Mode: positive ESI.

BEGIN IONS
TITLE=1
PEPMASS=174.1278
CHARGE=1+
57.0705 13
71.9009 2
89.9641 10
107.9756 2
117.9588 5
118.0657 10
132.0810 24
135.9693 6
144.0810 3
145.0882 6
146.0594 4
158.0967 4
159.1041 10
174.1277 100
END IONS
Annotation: Tentatively 2,2,4-Trimethyl-1,2-dihydroquinoline, CC1=CC(C)(C)Nc2ccccc21 (C12H15N, [M+H]+). Estimated probability 0.64. Observed at 3.7 min.
Ranked candidates for C12H15N [M+H]+: 0.64 2,2,4-Trimethyl-1,2-dihydroquinoline, CC1=CC(C)(C)Nc2ccccc21 | 0.06 3-tert-butyl-1H-indole, CC(C)(C)c1c[nH]c2ccccc12 | 0.04 2-tert-butyl-3H-indole, CC(C)(C)C1=Nc2ccccc2C1 | 0.26 not listed
Fragment ions: 57.0705 C4H9+ | 118.0657 C8H8N+ loss of C4H8 | 132.0810 C9H10N+ loss of C3H6 | 144.0810 C10H10N+ loss of C2H6 | 145.0882 C10H11N+• | 158.0967 C11H12N+ loss of CH4 | 159.1041 C11H13N+• | 174.1277 precursor

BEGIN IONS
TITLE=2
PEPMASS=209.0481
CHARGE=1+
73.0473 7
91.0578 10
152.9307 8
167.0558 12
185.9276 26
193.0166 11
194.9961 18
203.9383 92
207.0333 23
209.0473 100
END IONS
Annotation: Likely inorganic or metal-containing ion. A better scan would help confirm this. Estimated probability 0.78. Observed at 3.8 min.

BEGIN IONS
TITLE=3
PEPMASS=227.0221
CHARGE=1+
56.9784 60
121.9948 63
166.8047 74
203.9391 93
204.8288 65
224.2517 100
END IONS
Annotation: Likely inorganic or metal-containing ion. Estimated probability 0.65. Observed at 3.8 min.

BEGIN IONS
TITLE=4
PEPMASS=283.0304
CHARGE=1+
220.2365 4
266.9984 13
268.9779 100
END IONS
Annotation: Likely inorganic or metal-containing ion. Estimated probability 0.80. Observed at 3.8 min.

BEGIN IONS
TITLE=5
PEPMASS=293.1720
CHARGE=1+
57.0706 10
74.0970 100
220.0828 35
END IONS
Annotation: Small ions: 74.0970 C4H12N+. No confident formula. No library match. Observed at 3.8 min.

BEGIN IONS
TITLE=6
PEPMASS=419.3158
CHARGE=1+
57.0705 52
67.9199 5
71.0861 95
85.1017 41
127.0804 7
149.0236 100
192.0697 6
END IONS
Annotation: Small ions: 85.1017 C6H13+, 71.0861 C5H11+. No confident formula. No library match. Observed at 3.8 min.

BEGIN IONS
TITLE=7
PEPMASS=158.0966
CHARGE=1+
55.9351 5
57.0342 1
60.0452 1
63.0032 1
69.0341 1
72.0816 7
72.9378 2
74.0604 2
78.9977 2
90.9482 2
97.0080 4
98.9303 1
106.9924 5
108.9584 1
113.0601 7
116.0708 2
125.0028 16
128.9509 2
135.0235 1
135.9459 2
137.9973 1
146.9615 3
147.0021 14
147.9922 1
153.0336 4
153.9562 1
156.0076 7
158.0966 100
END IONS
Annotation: No confident formula. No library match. Observed at 3.8 min.

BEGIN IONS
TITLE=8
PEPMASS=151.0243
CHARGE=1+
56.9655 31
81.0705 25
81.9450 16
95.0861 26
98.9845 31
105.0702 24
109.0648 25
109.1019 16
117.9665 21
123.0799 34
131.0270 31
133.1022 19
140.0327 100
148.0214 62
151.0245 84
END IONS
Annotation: No confident formula. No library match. Observed at 3.8 min.

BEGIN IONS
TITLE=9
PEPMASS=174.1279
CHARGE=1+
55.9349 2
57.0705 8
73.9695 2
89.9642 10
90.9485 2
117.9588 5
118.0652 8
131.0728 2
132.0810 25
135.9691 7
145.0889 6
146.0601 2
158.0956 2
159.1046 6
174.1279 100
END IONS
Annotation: Tentatively 2,2,4-Trimethyl-1,2-dihydroquinoline, CC1=CC(C)(C)Nc2ccccc21 (C12H15N, [M+H]+). Estimated probability 0.64. Observed at 3.8 min.
Ranked candidates for C12H15N [M+H]+: 0.64 2,2,4-Trimethyl-1,2-dihydroquinoline, CC1=CC(C)(C)Nc2ccccc21 | 0.06 3-tert-butyl-1H-indole, CC(C)(C)c1c[nH]c2ccccc12 | 0.04 2-tert-butyl-3H-indole, CC(C)(C)C1=Nc2ccccc2C1 | 0.26 not listed
Fragment ions: 57.0705 C4H9+ | 118.0652 C8H8N+ loss of C4H8 | 132.0810 C9H10N+ loss of C3H6 | 145.0889 C10H11N+• | 159.1046 C11H13N+• | 174.1279 precursor

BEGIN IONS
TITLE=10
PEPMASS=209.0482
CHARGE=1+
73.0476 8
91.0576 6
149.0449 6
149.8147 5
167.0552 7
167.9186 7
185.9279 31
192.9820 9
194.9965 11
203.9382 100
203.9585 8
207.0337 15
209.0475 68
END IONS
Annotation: Likely inorganic or metal-containing ion. A better scan would help confirm this. Estimated probability 0.78. Observed at 3.9 min.

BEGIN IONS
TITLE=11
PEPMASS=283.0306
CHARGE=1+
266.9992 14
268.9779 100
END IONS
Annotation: Likely inorganic or metal-containing ion. Estimated probability 0.80. Observed at 3.9 min.

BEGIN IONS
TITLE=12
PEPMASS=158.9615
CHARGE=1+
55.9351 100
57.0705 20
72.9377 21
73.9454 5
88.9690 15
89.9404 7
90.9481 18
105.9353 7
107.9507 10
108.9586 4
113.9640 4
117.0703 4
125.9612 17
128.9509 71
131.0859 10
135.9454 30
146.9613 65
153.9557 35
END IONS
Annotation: Likely inorganic or metal-containing ion. Estimated probability 0.80. Observed at 3.9 min.

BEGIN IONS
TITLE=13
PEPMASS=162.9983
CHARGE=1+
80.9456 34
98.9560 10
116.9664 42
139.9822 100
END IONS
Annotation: Likely inorganic or metal-containing ion. Estimated probability 0.80. Observed at 3.9 min.

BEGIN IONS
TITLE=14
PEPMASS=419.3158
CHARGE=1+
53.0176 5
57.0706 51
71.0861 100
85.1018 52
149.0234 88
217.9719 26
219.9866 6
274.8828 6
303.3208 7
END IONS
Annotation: Ranked ion formulas (unconfirmed): C26H43O4+, score 0.83. Top candidate: [M+H]+ of C26H42O4. Assuming C26H43O4+: assigned ions: 149.0234 C8H5O3+, 85.1018 C6H13+, 71.0861 C5H11+, 57.0706 C4H9+. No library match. Observed at 3.9 min.

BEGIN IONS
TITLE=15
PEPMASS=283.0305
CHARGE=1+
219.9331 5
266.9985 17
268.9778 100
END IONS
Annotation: Likely inorganic or metal-containing ion. Estimated probability 0.80. Observed at 4.0 min.

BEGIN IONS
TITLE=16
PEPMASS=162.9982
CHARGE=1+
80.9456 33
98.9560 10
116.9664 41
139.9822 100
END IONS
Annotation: Likely inorganic or metal-containing ion. Estimated probability 0.80. Observed at 4.0 min.

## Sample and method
Source: Synechococcus elongatus PCC 7942
MS platform: Q Exactive HF
Preparation in this study: Supernatant SPE or methanol-water (4:1) cell pellet extraction; Kinetex C18 micro-flow column, positive ESI, data-dependent MS/MS on Q Exactive HF.
Sample metadata: method: C18 reverse phase, positive ESI, Q Exactive HF; material: cell pellet; extract: methanol-water (4:1)
Title: Native metabolomics cyanobacteria protease screen
Tags: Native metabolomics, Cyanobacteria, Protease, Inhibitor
